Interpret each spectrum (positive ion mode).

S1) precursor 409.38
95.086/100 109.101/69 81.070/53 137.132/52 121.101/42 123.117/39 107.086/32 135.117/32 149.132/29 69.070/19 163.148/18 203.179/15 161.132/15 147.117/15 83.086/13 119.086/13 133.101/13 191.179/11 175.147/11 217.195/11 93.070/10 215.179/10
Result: Low-mass fragments fit 163.148 C12H19+, 161.132 C12H17+, 149.132 C11H17+, 147.117 C11H15+, 137.132 C10H17+, 133.101 C10H13+, 123.117 C9H15+, 119.086 C9H11+, 109.101 C8H13+, 107.086 C8H11+, 95.086 C7H11+, 93.070 C7H9+, 83.086 C6H11+, 81.070 C6H9+, 69.070 C5H9+. No confident formula. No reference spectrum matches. Eluted at 50 s.

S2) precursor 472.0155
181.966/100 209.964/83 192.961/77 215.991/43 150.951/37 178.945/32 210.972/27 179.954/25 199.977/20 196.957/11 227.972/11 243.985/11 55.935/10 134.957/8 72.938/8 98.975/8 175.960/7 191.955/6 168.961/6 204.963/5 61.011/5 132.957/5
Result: Reads as inorganic or metal-containing ion. Eluted at 56 s.

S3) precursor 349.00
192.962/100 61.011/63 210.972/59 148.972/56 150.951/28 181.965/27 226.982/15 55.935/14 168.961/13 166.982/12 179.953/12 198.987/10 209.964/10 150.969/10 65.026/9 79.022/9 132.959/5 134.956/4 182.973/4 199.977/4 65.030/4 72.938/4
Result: Reads as inorganic or metal-containing ion. Eluted at 57 s.

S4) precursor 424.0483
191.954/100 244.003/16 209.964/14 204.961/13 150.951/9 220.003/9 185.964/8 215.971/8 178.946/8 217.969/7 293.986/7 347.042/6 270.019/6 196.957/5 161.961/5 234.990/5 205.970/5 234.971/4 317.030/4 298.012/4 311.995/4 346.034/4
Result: Reads as inorganic or metal-containing ion. Eluted at 58 s.

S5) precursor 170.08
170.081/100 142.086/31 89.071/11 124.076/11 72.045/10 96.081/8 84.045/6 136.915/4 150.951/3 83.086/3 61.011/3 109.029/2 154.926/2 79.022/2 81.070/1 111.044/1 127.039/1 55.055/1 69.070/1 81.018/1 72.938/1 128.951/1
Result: Low-mass fragments fit 142.086 C7H12NO2+, 124.076 C7H10NO+, 109.029 C6H5O2+, 96.081 C6H10N+, 89.071 C3H9N2O+, 84.045 C4H6NO+, 83.086 C6H11+, 72.045 C3H6NO+. No confident formula. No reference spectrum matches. Eluted at 60 s.

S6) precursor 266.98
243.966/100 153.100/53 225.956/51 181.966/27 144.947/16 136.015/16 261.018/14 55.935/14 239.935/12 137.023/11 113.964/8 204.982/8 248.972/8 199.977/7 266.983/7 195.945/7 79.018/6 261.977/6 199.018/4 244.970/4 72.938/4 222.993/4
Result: Reads as inorganic or metal-containing ion. Eluted at 63 s.

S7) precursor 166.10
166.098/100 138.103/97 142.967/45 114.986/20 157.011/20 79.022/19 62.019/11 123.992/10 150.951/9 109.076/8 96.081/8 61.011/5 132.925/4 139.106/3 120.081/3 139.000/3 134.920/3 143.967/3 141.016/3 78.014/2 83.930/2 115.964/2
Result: No confident formula. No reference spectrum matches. Eluted at 69 s.

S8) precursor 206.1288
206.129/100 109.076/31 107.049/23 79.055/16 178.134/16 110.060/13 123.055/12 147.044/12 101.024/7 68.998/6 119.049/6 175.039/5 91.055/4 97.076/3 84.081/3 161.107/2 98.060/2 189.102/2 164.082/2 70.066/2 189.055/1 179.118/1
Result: Low-mass fragments fit 161.107 C10H13N2+, 123.055 C6H7N2O+, 110.060 C6H8NO+, 109.076 C6H9N2+, 107.049 C7H7O+, 98.060 C5H8NO+, 97.076 C5H9N2+, 91.055 C7H7+, 84.081 C5H10N+, 79.055 C6H7+, 70.066 C4H8N+. No confident formula. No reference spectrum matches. Eluted at 69 s.

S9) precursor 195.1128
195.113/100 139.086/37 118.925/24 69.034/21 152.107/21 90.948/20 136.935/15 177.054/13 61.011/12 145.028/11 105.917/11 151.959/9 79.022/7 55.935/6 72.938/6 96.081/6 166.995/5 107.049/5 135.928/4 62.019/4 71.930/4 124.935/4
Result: Low-mass fragments fit 152.107 C9H14NO+, 139.086 C7H11N2O+, 107.049 C7H7O+, 96.081 C6H10N+, 69.034 C4H5O+. No confident formula. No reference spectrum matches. Eluted at 95 s.

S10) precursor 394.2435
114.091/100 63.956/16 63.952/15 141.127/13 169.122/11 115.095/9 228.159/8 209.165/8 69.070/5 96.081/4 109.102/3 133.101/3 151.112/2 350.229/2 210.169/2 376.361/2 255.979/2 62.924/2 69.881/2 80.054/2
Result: Low-mass fragments fit 141.127 C9H17O+, 114.091 C6H12NO+. No confident formula. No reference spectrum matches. Eluted at 149 s.

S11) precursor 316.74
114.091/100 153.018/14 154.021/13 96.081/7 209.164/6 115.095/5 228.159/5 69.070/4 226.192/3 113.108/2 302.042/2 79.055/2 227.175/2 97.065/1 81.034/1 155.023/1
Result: Low-mass fragments fit 114.091 C6H12NO+, 96.081 C6H10N+. No confident formula. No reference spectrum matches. Eluted at 149 s.

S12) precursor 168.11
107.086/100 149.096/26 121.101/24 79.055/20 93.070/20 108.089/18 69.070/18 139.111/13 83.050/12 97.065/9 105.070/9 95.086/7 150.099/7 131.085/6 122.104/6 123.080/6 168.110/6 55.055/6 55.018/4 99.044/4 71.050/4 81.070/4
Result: The ion is C10H15O2+. The selected precursor is its M+1 isotope peak. Eluted at 168 s.

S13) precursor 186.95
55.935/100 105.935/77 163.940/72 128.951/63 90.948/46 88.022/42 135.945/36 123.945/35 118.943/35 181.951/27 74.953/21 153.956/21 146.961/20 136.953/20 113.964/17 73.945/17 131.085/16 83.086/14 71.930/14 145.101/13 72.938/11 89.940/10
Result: Reads as inorganic or metal-containing ion. Eluted at 177 s.

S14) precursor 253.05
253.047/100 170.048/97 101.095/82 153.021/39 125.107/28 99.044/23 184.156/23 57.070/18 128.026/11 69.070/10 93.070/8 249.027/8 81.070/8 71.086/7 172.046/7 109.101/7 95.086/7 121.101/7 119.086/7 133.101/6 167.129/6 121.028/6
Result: Low-mass fragments fit 99.044 C5H7O2+, 71.086 C5H11+, 69.070 C5H9+, 57.070 C4H9+. No confident formula. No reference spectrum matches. Eluted at 182 s.

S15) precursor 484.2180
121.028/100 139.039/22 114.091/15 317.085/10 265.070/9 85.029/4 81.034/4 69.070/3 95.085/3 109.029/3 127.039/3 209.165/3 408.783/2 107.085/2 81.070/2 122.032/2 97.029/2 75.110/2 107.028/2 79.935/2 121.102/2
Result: Low-mass fragments fit 139.039 C7H7O3+, 114.091 C6H12NO+. No confident formula. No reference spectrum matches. Eluted at 184 s.

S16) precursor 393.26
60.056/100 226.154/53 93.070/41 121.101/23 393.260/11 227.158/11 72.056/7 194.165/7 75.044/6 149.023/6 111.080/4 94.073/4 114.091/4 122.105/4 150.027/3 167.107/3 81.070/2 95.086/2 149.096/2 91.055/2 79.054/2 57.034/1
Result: Low-mass fragments fit 93.070 C7H9+, 75.044 C3H7O2+, 72.056 C2H6N3+. No confident formula. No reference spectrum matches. Eluted at 186 s.

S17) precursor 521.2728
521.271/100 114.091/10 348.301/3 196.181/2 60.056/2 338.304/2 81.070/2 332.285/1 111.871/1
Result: Low-mass fragments fit 114.091 C6H12NO+, 81.070 C6H9+. No confident formula. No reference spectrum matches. Eluted at 195 s.

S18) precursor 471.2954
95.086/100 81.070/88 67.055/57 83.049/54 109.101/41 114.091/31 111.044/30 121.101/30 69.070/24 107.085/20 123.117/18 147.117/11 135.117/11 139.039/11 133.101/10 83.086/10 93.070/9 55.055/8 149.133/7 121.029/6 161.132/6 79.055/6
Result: Low-mass fragments fit 149.133 C11H17+, 147.117 C11H15+, 139.039 C7H7O3+, 133.101 C10H13+, 123.117 C9H15+, 114.091 C6H12NO+, 111.044 C6H7O2+, 109.101 C8H13+, 107.085 C8H11+, 95.086 C7H11+, 93.070 C7H9+, 83.086 C6H11+, 83.049 C5H7O+, 81.070 C6H9+, 79.055 C6H7+, 69.070 C5H9+, 67.055 C5H7+, 55.055 C4H7+. No confident formula. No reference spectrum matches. Eluted at 197 s.

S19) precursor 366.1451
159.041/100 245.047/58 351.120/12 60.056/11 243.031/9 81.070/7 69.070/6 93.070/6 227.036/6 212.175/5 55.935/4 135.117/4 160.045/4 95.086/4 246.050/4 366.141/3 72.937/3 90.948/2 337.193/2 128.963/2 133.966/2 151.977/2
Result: Low-mass fragments fit 93.070 C7H9+, 81.070 C6H9+, 69.070 C5H9+. No confident formula. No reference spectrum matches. Eluted at 215 s.

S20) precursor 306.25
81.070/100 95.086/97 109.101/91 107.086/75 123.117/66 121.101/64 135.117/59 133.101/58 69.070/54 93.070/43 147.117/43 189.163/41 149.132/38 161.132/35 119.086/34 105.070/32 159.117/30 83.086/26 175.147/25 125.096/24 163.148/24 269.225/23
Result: Low-mass fragments fit 125.096 C8H13O+, 123.117 C9H15+, 109.101 C8H13+, 105.070 C8H9+, 95.086 C7H11+, 93.070 C7H9+, 83.086 C6H11+, 81.070 C6H9+, 69.070 C5H9+. No confident formula. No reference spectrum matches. Eluted at 218 s.

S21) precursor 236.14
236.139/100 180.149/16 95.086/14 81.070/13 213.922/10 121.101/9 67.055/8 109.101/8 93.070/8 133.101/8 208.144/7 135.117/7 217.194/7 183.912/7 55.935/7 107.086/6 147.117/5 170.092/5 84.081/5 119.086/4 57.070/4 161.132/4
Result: Low-mass fragments fit 170.092 C7H12N3O2+, 161.132 C12H17+, 147.117 C11H15+, 133.101 C10H13+, 119.086 C9H11+, 109.101 C8H13+, 107.086 C8H11+, 95.086 C7H11+, 93.070 C7H9+, 84.081 C5H10N+, 81.070 C6H9+, 67.055 C5H7+, 57.070 C4H9+. No confident formula. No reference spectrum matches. Eluted at 220 s.

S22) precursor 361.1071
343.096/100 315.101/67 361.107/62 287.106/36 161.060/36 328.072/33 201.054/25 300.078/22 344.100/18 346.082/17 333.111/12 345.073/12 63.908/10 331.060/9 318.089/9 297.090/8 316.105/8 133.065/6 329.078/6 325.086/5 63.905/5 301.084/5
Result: No confident formula. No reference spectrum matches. Eluted at 234 s.

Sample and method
Source: Euphorbiaceae
Acquired on: Q-Exactive Plus
Preparation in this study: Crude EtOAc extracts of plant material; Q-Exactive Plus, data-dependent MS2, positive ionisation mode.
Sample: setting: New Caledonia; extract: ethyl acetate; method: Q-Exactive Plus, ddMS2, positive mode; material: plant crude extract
Title: New Caledonian Euphorbiaceae part1
Keywords: euphorbiaceae, new-caledonia
